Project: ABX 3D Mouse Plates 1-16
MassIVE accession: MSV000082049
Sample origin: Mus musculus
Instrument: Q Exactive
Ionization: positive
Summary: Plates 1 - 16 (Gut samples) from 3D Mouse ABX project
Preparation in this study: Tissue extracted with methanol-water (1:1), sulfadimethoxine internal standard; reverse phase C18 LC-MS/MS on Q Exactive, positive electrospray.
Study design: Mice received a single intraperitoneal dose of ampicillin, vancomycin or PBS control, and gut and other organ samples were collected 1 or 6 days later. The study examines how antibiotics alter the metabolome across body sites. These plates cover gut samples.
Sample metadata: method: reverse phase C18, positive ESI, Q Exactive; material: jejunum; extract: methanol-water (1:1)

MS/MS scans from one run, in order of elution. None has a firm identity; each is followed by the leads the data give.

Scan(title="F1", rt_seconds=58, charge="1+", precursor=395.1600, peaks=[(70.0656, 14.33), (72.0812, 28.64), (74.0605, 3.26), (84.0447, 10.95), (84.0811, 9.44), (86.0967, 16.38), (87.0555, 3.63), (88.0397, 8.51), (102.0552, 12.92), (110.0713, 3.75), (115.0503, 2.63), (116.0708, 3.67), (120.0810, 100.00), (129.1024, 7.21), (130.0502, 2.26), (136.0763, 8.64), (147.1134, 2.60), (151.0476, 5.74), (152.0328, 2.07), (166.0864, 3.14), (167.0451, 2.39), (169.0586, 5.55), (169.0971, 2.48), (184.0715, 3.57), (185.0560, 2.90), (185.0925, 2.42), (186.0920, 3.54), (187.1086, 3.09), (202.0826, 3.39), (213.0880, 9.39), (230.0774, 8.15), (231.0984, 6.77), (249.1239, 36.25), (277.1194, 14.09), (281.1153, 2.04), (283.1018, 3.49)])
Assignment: Small ions: 120.0810 C8H10N+, 102.0552 C4H8NO2+, 86.0967 C5H12N+, 72.0812 C4H10N+, 70.0656 C4H8N+. Formula candidates: C22H23N2O5+, score 0.77. The first would be C22H22N2O5 as [M+H]+. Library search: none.

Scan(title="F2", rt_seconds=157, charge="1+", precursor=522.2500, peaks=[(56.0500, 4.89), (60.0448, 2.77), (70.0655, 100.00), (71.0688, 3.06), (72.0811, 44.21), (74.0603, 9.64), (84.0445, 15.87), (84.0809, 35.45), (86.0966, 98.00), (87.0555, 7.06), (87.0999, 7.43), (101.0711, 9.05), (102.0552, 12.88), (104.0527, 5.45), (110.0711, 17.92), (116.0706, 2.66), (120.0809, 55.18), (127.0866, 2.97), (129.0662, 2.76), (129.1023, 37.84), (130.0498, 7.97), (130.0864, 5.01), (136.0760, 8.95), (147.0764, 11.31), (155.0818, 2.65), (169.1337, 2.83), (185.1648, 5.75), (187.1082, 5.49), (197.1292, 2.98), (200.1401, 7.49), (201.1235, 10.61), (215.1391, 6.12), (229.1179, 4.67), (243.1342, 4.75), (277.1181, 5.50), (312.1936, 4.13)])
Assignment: Small ions: 120.0809 C8H10N+, 86.0966 C5H12N+, 84.0809 C5H10N+, 72.0811 C4H10N+, 70.0655 C4H8N+. Formula candidates: C31H32N5O3+, score 0.20. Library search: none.

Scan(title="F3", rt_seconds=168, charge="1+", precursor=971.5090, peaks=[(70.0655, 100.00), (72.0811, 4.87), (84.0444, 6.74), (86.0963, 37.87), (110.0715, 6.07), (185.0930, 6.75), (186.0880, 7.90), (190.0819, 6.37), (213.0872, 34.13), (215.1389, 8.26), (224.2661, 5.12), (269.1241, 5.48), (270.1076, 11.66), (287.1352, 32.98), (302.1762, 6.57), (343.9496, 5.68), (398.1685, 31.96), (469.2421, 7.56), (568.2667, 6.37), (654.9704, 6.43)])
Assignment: Small ions: 110.0715 C5H8N3+, 86.0963 C5H12N+, 84.0444 C4H6NO+, 70.0655 C4H8N+. No confident formula. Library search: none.

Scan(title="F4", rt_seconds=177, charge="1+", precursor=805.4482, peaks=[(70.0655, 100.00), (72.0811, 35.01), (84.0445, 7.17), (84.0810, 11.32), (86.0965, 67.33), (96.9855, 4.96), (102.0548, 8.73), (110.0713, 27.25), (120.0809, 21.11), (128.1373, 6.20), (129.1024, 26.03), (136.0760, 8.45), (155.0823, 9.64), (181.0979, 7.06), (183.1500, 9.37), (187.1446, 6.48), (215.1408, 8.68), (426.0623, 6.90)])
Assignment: Small ions: 120.0809 C8H10N+, 110.0713 C5H8N3+, 86.0965 C5H12N+, 72.0811 C4H10N+, 70.0655 C4H8N+. No confident formula. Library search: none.

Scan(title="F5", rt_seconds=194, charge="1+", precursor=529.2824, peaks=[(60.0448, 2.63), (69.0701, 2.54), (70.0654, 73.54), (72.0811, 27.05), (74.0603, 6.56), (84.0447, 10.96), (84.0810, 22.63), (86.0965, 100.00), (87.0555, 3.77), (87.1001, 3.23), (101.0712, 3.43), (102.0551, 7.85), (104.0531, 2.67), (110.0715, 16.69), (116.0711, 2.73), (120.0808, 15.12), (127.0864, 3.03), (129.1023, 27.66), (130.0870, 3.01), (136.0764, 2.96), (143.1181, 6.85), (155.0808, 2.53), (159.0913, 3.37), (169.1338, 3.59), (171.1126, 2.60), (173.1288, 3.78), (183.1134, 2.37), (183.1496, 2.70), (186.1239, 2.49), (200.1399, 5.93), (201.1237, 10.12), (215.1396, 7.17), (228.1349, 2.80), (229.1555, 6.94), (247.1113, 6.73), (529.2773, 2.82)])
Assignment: Tentative composition C23H41N6O6S+. Class: Polypeptides.

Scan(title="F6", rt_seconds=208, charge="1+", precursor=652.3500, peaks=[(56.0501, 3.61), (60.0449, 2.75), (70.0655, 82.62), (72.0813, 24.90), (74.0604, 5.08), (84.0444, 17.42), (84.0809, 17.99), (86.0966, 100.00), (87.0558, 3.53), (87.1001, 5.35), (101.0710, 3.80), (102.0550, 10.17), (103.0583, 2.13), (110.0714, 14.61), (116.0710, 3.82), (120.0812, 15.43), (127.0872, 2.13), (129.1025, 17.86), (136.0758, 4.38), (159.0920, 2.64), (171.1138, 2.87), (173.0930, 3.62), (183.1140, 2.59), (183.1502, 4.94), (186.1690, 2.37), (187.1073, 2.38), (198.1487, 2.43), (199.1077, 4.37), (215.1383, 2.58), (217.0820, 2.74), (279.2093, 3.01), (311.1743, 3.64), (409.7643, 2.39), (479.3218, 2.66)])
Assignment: Small ions: 86.0966 C5H12N+, 84.0809 C5H10N+, 84.0444 C4H6NO+, 72.0813 C4H10N+, 70.0655 C4H8N+. No confident formula. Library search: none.

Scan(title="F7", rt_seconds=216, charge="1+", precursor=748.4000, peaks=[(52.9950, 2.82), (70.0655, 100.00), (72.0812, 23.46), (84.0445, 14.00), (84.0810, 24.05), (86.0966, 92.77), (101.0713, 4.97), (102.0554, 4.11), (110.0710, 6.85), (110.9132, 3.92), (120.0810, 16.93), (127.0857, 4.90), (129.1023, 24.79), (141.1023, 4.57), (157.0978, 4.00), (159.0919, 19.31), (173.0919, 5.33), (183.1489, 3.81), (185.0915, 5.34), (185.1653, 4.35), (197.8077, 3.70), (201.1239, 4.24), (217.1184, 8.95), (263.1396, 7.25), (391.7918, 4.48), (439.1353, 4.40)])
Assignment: Small ions: 159.0919 C10H11N2+, 86.0966 C5H12N+, 84.0810 C5H10N+, 72.0812 C4H10N+, 70.0655 C4H8N+. No confident formula. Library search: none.

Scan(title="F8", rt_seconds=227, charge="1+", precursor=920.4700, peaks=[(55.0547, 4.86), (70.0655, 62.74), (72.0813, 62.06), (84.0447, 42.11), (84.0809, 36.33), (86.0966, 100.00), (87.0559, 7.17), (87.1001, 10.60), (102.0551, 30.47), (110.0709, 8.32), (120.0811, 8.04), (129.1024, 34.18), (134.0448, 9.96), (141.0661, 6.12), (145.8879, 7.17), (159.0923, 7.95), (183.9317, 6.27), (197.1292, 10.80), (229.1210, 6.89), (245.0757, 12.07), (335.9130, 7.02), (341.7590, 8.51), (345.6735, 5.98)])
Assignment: Small ions: 86.0966 C5H12N+, 84.0809 C5H10N+, 84.0447 C4H6NO+, 72.0813 C4H10N+, 70.0655 C4H8N+. No confident formula. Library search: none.

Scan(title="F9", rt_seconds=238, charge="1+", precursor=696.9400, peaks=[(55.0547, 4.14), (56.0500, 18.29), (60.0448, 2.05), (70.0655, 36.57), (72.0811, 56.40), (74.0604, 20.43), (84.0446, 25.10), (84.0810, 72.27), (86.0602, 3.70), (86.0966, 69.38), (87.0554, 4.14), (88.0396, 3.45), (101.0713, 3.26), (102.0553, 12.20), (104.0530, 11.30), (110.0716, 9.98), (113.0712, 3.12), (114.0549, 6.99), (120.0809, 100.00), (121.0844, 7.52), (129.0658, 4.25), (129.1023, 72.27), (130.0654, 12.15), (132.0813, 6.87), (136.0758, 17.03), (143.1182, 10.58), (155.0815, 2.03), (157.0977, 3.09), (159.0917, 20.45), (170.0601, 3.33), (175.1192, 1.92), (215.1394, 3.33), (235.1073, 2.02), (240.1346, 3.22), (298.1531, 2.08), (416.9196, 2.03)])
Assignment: Small ions: 120.0809 C8H10N+, 86.0966 C5H12N+, 84.0810 C5H10N+, 72.0811 C4H10N+, 70.0655 C4H8N+. No confident formula. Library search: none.

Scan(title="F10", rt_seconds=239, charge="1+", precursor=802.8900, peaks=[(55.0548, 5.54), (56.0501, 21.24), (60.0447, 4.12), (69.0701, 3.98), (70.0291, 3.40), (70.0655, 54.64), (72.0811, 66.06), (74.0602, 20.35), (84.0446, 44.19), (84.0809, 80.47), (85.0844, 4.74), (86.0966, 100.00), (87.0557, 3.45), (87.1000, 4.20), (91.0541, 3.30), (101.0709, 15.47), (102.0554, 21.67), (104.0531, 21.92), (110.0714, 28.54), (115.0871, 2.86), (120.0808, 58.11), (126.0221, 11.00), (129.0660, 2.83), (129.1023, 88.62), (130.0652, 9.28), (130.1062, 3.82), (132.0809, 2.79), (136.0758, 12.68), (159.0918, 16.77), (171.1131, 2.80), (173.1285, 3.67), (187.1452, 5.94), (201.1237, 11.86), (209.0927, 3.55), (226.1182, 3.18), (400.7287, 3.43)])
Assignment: Small ions: 120.0808 C8H10N+, 86.0966 C5H12N+, 84.0809 C5H10N+, 72.0811 C4H10N+, 70.0655 C4H8N+. No confident formula. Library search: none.

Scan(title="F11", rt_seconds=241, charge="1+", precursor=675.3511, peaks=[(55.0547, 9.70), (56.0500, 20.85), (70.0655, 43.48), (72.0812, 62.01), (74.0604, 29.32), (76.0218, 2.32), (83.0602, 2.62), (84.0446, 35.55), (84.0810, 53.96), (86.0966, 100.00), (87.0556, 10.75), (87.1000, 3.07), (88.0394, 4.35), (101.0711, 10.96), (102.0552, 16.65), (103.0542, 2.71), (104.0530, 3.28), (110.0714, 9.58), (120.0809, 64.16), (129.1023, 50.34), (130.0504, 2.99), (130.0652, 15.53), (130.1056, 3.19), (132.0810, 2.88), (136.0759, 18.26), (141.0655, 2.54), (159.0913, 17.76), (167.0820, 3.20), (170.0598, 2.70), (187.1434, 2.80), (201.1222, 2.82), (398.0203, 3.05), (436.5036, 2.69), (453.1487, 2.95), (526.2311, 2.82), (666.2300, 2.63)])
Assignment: Small ions: 120.0809 C8H10N+, 86.0966 C5H12N+, 84.0810 C5H10N+, 72.0812 C4H10N+, 70.0655 C4H8N+. No confident formula. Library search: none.

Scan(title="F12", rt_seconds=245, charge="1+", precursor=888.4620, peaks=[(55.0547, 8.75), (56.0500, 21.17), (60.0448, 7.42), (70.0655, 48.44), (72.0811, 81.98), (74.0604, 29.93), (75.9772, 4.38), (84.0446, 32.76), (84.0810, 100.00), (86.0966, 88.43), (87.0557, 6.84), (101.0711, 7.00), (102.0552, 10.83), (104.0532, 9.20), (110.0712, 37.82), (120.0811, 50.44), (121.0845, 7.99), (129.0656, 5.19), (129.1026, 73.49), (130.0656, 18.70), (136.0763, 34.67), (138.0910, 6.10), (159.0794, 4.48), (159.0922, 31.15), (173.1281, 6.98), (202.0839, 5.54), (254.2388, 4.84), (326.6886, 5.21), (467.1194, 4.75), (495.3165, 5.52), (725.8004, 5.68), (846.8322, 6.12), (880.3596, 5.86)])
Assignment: Small ions: 120.0811 C8H10N+, 86.0966 C5H12N+, 84.0810 C5H10N+, 72.0811 C4H10N+, 70.0655 C4H8N+. No confident formula. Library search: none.

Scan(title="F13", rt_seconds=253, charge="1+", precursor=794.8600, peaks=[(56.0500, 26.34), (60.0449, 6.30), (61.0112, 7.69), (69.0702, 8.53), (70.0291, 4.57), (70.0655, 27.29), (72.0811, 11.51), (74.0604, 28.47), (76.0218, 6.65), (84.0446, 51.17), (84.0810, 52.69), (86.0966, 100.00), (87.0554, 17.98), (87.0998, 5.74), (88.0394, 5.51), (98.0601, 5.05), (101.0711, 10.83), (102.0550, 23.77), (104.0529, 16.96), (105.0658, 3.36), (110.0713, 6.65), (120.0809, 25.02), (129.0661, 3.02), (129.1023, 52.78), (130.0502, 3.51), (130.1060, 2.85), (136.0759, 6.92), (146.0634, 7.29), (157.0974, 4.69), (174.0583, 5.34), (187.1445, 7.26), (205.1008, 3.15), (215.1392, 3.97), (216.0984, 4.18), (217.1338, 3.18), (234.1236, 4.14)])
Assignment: Small ions: 86.0966 C5H12N+, 84.0810 C5H10N+, 84.0446 C4H6NO+, 74.0604 C3H8NO+, 70.0655 C4H8N+. No confident formula. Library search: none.

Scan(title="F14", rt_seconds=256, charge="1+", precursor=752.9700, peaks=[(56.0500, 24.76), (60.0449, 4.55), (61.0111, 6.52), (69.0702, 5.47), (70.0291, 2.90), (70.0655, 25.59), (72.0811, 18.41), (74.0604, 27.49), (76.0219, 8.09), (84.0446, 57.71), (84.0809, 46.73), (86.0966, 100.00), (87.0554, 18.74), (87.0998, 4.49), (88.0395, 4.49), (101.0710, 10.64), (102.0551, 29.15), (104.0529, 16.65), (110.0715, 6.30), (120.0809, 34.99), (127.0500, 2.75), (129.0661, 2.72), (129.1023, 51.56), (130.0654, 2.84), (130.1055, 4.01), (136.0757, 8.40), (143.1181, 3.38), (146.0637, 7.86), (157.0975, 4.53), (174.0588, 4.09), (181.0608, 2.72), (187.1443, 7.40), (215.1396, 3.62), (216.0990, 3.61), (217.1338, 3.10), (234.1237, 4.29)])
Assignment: Small ions: 120.0809 C8H10N+, 102.0551 C4H8NO2+, 86.0966 C5H12N+, 84.0809 C5H10N+, 84.0446 C4H6NO+. No confident formula. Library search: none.

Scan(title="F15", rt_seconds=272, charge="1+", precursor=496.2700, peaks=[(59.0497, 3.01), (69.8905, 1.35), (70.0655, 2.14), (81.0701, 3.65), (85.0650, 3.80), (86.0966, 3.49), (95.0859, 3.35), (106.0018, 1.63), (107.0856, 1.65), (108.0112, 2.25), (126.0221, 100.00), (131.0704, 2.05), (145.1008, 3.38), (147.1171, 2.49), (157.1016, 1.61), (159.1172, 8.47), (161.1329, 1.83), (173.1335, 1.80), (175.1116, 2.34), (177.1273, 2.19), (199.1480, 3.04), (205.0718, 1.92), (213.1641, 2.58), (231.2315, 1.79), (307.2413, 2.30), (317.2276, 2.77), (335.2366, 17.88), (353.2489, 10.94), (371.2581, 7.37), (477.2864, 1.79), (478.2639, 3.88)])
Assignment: Ion C26H42NO6S+, likely [M+H]+ of C26H41NO6S; structure open.

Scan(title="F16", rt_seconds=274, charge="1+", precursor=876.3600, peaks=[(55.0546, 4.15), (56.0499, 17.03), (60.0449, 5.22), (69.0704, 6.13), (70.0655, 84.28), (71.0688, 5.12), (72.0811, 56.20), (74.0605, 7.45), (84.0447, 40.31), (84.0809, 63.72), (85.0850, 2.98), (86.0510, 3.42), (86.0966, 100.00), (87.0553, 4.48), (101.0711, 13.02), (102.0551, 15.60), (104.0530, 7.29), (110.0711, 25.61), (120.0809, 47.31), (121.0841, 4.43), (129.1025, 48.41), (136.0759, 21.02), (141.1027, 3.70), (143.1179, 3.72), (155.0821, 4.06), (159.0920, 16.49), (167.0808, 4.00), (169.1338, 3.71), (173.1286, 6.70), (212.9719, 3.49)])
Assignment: Small ions: 120.0809 C8H10N+, 86.0966 C5H12N+, 84.0809 C5H10N+, 72.0811 C4H10N+, 70.0655 C4H8N+. No confident formula. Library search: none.
